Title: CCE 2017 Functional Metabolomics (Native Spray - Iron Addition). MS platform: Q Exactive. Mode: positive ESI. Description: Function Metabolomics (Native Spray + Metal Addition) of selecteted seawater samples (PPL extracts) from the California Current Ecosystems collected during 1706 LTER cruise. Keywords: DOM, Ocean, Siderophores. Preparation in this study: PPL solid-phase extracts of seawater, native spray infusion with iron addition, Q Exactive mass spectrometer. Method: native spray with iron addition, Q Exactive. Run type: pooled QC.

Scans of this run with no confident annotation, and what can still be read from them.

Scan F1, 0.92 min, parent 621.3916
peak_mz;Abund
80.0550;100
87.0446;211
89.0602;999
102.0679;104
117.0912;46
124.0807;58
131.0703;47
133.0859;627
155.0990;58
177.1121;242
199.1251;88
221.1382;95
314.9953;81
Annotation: No annotation.

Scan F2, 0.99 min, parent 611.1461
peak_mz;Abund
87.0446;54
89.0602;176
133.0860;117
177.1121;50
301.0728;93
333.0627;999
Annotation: Formula candidates: C34H28O9P+ 0.08.

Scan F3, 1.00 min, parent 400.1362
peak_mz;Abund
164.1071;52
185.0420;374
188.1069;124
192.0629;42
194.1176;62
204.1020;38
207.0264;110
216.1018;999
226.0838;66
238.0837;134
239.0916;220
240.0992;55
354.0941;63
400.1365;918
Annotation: C19H23NNaO7+; most likely C19H23NO7 as [M+Na]+. No structure assigned. Estimated probability 0.83.
Peak assignments: 400.1365 C19H23NNaO7+ (precursor); 354.0941 C17H17NNaO6+ (loss of C2H6O); 240.0992 C13H15NNaO2+; 239.0916 C12H15O5+; 238.0837 C13H13NNaO2+; 226.0838 C12H13NNaO2+; 216.1018 C13H14NO2+; 207.0264 C8H8NaO5+; 194.1176 C11H16NO2+; 192.0629 C8H11NNaO3+; 188.1069 C12H14NO+; 185.0420 C6H10NaO5+; 164.1071 C10H14NO+

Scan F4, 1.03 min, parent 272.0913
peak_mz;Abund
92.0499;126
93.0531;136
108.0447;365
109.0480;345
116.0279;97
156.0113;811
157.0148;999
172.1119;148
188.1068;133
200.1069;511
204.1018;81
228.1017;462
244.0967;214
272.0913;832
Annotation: Losses from the precursor: CO to 244.0967, CO2 to 228.1017.

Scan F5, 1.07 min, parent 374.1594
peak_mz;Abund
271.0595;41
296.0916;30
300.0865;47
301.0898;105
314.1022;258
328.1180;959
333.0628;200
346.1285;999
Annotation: C20H24NO6+; most likely C20H23NO6 as [M+H]+. No structure assigned. Estimated probability 0.84.
Peak assignments: 346.1285 C18H20NO6+ (loss of C2H4); 328.1180 C18H18NO5+ (loss of C2H6O); 314.1022 C17H16NO5+ (loss of C3H8O); 300.0865 C16H14NO5+ (loss of C4H10O); 271.0595 C15H11O5+
Possible structures for C20H23NO6 [M+H]+ (probability): CCOC(=O)c1c(C)nc(C)c(C(=O)OCC)c1-c1ccc(O)c(OC)c1 0.29; something else 0.71

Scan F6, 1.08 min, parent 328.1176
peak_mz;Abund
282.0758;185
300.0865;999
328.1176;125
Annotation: C18H18NO5+; most likely C18H17NO5 as [M+H]+. No structure assigned. Estimated probability 0.73.
Peak assignments: 328.1176 C18H18NO5+ (precursor); 300.0865 C16H14NO5+ (loss of C2H4); 282.0758 C16H12NO4+ (loss of C2H6O)

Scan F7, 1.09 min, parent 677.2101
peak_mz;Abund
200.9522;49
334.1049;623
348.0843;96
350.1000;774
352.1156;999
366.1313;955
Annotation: Formula candidates: C36H34N2NaO10+ 0.15.

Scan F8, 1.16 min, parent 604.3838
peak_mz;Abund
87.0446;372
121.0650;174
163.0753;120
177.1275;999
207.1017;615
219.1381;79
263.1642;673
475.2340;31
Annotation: [M+NH4]+ of C34H50O8, probably Cc1cc(CCC(=O)OCCOCCOCCOC(=O)CCc2cc(C)c(O)c(C(C)(C)C)c2)cc(C(C)(C)C)c1O. Class: Benzene and substituted derivatives. Estimated probability 0.85.
Peak assignments: 263.1642 C16H23O3+ (piece *CCOC(=O)CCc1cc(C)c(O)c(C(C)(C)C)c1); 219.1381 C14H19O2+ (piece *C(=O)CCc1cc(C)c(O)c(C(C)(C)C)c1); 207.1017 C12H15O3+; 177.1275 C12H17O+ (piece *Cc1cc(C)c(O)c(C(C)(C)C)c1); 163.0753 C10H11O2+; 121.0650 C8H9O+; 87.0446 C4H7O2+
Possible structures for C34H50O8 [M+NH4]+ (probability): Cc1cc(CCC(=O)OCCOCCOCCOC(=O)CCc2cc(C)c(O)c(C(C)(C)C)c2)cc(C(C)(C)C)c1O 0.85; something else 0.15

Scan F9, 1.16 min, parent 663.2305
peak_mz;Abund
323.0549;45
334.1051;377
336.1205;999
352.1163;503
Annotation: Formula candidates: C32H39O15+ 0.13.

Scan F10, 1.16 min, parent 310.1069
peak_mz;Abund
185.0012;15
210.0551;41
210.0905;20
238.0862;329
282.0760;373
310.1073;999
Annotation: Tentative composition C18H16NO4+. Estimated probability 0.58.
Peak assignments: 310.1073 C18H16NO4+ (precursor); 282.0760 C16H12NO4+ (loss of C2H4); 238.0862 C15H12NO2+ (loss of C3H4O2); 210.0551 C13H8NO2+

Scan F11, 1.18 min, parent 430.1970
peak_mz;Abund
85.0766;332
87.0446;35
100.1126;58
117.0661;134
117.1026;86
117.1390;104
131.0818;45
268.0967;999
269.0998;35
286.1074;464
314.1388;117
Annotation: Formula candidates: C22H28N3O6+ 0.63. If right, neutral C22H27N3O6, [M+H]+. Assuming C22H28N3O6+: assigned ions: 314.1388 C18H20NO4+, 286.1074 C16H16NO4+, 268.0967 C16H14NO3+, 131.0818 C5H11N2O2+, 117.1390 C6H17N2+, 117.1026 C5H13N2O+, 117.0661 C4H9N2O2+, 100.1126 C6H14N+, 85.0766 C4H9N2+.

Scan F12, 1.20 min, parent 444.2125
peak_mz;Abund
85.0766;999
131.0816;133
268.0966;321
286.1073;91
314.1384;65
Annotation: Formula candidates: C23H30N3O6+ 0.72. If right, neutral C23H29N3O6, [M+H]+. Assuming C23H30N3O6+: main product ions: 314.1384 C18H20NO4+, 286.1073 C16H16NO4+, 268.0966 C16H14NO3+, 131.0816 C5H11N2O2+, 85.0766 C4H9N2+.

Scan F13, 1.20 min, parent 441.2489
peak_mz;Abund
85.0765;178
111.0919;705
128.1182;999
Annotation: Formula candidates: C24H33N4O4+ 0.38.

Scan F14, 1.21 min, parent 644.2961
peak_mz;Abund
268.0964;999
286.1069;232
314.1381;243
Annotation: Tentative composition C36H42N3O8+. Another ion of the same compound would help confirm this. Estimated probability 0.84.
Peak assignments: 314.1381 C18H20NO4+; 286.1069 C16H16NO4+; 268.0964 C16H14NO3+

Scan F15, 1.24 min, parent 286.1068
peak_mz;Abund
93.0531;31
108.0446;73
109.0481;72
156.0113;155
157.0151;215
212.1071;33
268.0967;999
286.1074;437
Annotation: C16H16NO4+; most likely C16H15NO4 as [M+H]+. No structure assigned. Estimated probability 0.71.
Peak assignments: 286.1074 C16H16NO4+ (precursor); 268.0967 C16H14NO3+ (loss of H2O); 108.0446 C6H6NO+
Possible structures for C16H15NO4 [M+H]+ (probability): Coumarin 343, O=C(O)c1cc2cc3c4c(c2oc1=O)CCCN4CCC3 0.50; something else 0.50
